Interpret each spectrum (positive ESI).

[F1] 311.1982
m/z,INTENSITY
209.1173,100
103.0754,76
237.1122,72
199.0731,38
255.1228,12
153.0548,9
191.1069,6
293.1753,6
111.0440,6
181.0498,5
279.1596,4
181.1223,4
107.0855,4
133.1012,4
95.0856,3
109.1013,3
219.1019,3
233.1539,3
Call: Small ions: 153.0548 C8H9O3+, 111.0440 C6H7O2+, 103.0754 C5H11O2+. Retention 562 s.

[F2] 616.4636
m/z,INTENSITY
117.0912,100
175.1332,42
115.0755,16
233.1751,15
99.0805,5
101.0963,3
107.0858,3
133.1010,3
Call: Likely PPG (10), CC(O)COC(C)COC(C)COC(C)COC(C)COC(C)COC(C)COC(C)COC(C)COC(C)CO or a close isomer (C30H62O11, [M+NH4]+). (p = 0.86). Retention 554 s.
Candidates for C30H62O11 [M+NH4]+, with the chance of each: PPG (10), CC(O)COC(C)COC(C)COC(C)COC(C)COC(C)COC(C)COC(C)COC(C)COC(C)CO (0.22); other (0.78)
Peak assignments: 99.0805 C6H11O+; 115.0755 C6H11O2+; 117.0912 C6H13O2+; 175.1332 C9H19O3+; 233.1751 C12H25O4+

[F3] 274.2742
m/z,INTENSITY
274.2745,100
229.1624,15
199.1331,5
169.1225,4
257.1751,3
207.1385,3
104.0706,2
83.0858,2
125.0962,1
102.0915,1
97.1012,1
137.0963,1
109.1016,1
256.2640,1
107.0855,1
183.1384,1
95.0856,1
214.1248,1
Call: The ion is C16H36NO2+. A better scan would help confirm this. Retention 544 s.

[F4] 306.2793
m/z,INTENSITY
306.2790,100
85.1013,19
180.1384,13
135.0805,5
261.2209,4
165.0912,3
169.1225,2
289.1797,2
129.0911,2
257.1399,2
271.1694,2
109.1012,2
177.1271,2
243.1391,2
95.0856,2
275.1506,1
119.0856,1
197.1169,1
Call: Ion C20H36NO+, likely [M+H]+ of C20H35NO; structure open. (p = 0.74). Retention 547 s.
Peak assignments: 85.1013 C6H13+; 95.0856 C7H11+; 109.1012 C8H13+; 119.0856 C9H11+; 135.0805 C9H11O+; 177.1271 C12H17O+; 180.1384 C11H18NO+; 261.2209 C18H29O+ (loss of C2H7N); 306.2790 precursor

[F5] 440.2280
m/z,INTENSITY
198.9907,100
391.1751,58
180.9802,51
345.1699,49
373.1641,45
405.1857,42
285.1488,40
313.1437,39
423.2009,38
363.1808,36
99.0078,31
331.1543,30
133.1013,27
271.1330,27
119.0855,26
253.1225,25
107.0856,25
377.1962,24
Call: Ion C22H34NO8+, likely [M+NH4]+ of C22H30O8; structure open. (p = 0.99). Retention 543 s.
Peak assignments: 99.0078 C4H3O3+; 107.0856 C8H11+; 119.0855 C9H11+; 133.1013 C10H13+; 313.1437 C19H21O4+; 331.1543 C19H23O5+; 345.1699 C20H25O5+ (loss of C2H9NO3); 363.1808 C20H27O6+ (loss of C2H7NO2); 373.1641 C21H25O6+ (loss of CH9NO2); 377.1962 C21H29O6+ (loss of CH5NO2); 391.1751 C21H27O7+ (loss of CH7NO); 423.2009 C22H31O8+ (loss of NH3)

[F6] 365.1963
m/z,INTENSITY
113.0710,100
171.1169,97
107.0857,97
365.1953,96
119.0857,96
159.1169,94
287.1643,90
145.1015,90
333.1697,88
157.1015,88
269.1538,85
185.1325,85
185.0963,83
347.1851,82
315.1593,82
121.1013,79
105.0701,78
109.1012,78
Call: Ion C20H29O6+, likely [M+H]+ of C20H28O6; structure open. (p = 0.89). Retention 553 s.
Peak assignments: 105.0701 C8H9+; 107.0857 C8H11+; 109.1012 C8H13+; 119.0857 C9H11+; 121.1013 C9H13+; 145.1015 C11H13+; 157.1015 C12H13+; 159.1169 C12H15+; 171.1169 C13H15+; 185.0963 C13H13O+; 185.1325 C14H17+; 269.1538 C18H21O2+ (loss of C2H8O4); 287.1643 C18H23O3+ (loss of C2H6O3); 315.1593 C19H23O4+ (loss of CH6O2); 333.1697 C19H25O5+ (loss of CH4O); 347.1851 C20H27O5+ (loss of H2O); 365.1953 precursor

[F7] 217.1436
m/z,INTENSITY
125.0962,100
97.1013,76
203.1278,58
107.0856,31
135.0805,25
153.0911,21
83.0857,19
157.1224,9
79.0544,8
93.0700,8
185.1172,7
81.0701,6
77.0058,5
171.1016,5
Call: [M+H]+ of C11H20O4, probably Dimethyl azelate, COC(=O)CCCCCCCC(=O)OC. (p = 0.71). Retention 563 s.
Candidates for C11H20O4 [M+H]+, with the chance of each: Dimethyl azelate, COC(=O)CCCCCCCC(=O)OC (0.71); 10-Methoxy-10-oxodecanoic acid, COC(=O)CCCCCCCCC(=O)O (0.04); other (0.25)
Peak assignments: 79.0544 C6H7+; 81.0701 C6H9+; 83.0857 C6H11+; 93.0700 C7H9+; 97.1013 C7H13+; 107.0856 C8H11+; 125.0962 C8H13O+ (loss of C3H8O3); 135.0805 C9H11O+ (loss of C2H10O3); 153.0911 C9H13O2+ (loss of C2H8O2); 157.1224 C9H17O2+ from *CCCCCCCC(=O)OC; 171.1016 C9H15O3+ (loss of C2H6O); 185.1172 C10H17O3+ (loss of CH4O); 203.1278 C10H19O4+ (loss of CH2)

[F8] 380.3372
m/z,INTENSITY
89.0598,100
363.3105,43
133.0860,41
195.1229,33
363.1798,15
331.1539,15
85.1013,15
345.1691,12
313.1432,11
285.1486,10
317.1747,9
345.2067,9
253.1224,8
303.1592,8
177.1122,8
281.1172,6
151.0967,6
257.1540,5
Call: Likely 3,6,9,12-Tetraoxatetracosan-1-ol, CCCCCCCCCCCCOCCOCCOCCOCCO or a close isomer (C20H42O5, [M+NH4]+). (p = 0.86). Retention 556 s.
Candidates for C20H42O5 [M+NH4]+, with the chance of each: 3,6,9,12-Tetraoxatetracosan-1-ol, CCCCCCCCCCCCOCCOCCOCCOCCO (0.36); other (0.64)
Peak assignments: 85.1013 C6H13+; 151.0967 C6H15O4+; 195.1229 C8H19O5+; 363.3105 C20H43O5+ (loss of NH3)

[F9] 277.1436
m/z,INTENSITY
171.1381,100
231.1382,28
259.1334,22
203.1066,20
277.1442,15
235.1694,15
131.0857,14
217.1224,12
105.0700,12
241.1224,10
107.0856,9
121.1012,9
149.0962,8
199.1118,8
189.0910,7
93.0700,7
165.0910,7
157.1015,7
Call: The ion is C16H21O4+. Retention 552 s.

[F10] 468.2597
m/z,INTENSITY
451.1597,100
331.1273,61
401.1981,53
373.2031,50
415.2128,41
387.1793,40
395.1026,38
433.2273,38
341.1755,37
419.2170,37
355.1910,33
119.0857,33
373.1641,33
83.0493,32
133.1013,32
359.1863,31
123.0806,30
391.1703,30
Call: The ion is C24H38NO8+. (p = 0.99). Retention 541 s.
Peak assignments: 83.0493 C5H7O+; 119.0857 C9H11+; 123.0806 C8H11O+; 133.1013 C10H13+; 331.1273 C14H21NO8+•; 341.1755 C21H25O4+; 355.1910 C22H27O4+; 359.1863 C21H27O5+; 373.1641 C21H25O6+ (loss of C3H13NO2); 415.2128 C24H31O6+ (loss of 2 H2O + NH3)

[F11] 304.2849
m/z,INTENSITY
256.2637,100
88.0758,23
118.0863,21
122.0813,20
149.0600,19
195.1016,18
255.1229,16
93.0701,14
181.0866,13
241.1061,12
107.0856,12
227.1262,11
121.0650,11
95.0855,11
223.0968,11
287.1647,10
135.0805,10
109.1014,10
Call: Tentative composition C17H38NO3+. (p = 0.84). Retention 555 s.
Peak assignments: 88.0758 C4H10NO+; 93.0701 C7H9+; 95.0855 C7H11+; 107.0856 C8H11+; 109.1014 C8H13+; 118.0863 C5H12NO2+; 122.0813 C4H12NO3+; 256.2637 C16H34NO+ (loss of CH4O2)

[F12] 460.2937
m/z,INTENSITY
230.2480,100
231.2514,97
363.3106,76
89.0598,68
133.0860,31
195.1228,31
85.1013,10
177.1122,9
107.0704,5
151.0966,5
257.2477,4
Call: The ion is C20H46NO8S+. A better scan would help confirm this. (p = 0.97). Retention 549 s.
Peak assignments: 85.1013 C6H13+; 89.0598 C4H9O2+; 107.0704 C4H11O3+; 133.0860 C6H13O3+; 151.0966 C6H15O4+; 177.1122 C8H17O4+; 195.1228 C8H19O5+; 230.2480 C14H32NO+; 363.3106 C20H43O5+ (loss of H3NO3S)

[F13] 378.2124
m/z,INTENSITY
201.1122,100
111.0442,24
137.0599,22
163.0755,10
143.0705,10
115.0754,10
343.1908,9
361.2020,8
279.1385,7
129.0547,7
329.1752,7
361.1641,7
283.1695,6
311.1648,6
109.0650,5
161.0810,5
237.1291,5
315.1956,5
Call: Ion C17H32NO8+, likely [M+NH4]+ of C17H28O8; structure open. A better scan would help confirm this. (p = 0.93). Retention 558 s.
Candidates for C17H28O8 [M+NH4]+, with the chance of each: COC(=O)CCCCC(=O)OCCCCOC(=O)CCCCC(=O)O (in silico) (0.07); O=C(O)CCCCCC(=O)OCCCCOC(=O)CCCCC(=O)O (in silico) (0.04); other (0.89)
Peak assignments: 109.0650 C7H9O+; 111.0442 C6H7O2+; 115.0754 C6H11O2+; 129.0547 C6H9O3+; 137.0599 C8H9O2+; 143.0705 C7H11O3+; 161.0810 C7H13O4+; 163.0755 C10H11O2+; 201.1122 C10H17O4+

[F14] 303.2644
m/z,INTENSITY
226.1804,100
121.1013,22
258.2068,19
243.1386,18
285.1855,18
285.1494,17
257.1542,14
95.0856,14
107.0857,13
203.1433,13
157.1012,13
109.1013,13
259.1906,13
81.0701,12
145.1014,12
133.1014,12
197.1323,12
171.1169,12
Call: Tentative composition C16H35N2O3+. This ion alone may not settle the call. (p = 0.71). Retention 553 s.
Peak assignments: 81.0701 C6H9+; 95.0856 C7H11+; 107.0857 C8H11+; 109.1013 C8H13+; 121.1013 C9H13+; 133.1014 C10H13+; 145.1014 C11H13+; 157.1012 C12H13+; 226.1804 C13H24NO2+ (loss of C3H11NO); 258.2068 C14H28NO3+ (loss of C2H7N)

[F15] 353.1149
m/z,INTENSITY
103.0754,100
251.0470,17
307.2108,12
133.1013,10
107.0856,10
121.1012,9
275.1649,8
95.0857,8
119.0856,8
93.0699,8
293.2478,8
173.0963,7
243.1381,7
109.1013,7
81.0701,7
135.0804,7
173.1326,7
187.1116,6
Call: Tentative composition C17H22O6P+. A better scan would help confirm this. (p = 0.72). Retention 557 s.
Candidates for C17H21O6P [M+H]+, with the chance of each: COCCOCCOP(=O)(Oc1ccccc1)Oc1ccccc1 (in silico) (0.12); other (0.88)
Peak assignments: 81.0701 C6H9+; 93.0699 C7H9+; 95.0857 C7H11+; 103.0754 C5H11O2+; 107.0856 C8H11+; 109.1013 C8H13+; 119.0856 C9H11+; 121.1012 C9H13+; 133.1013 C10H13+; 135.0804 C9H11O+; 173.0963 C12H13O+; 173.1326 C13H17+; 187.1116 C13H15O+; 243.1381 C16H19O2+; 251.0470 C12H12O4P+

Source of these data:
Source given for the study: environmental samples
Instrument: Q Exactive
Study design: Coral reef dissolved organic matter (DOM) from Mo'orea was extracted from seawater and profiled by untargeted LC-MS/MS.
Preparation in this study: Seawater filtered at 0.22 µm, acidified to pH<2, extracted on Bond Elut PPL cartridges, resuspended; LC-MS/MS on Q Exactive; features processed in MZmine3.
Material: seawater DOM (PPL extract)
Method: Q Exactive LC-MS/MS, PPL extract
Setting: coral reef, Mo'orea
Data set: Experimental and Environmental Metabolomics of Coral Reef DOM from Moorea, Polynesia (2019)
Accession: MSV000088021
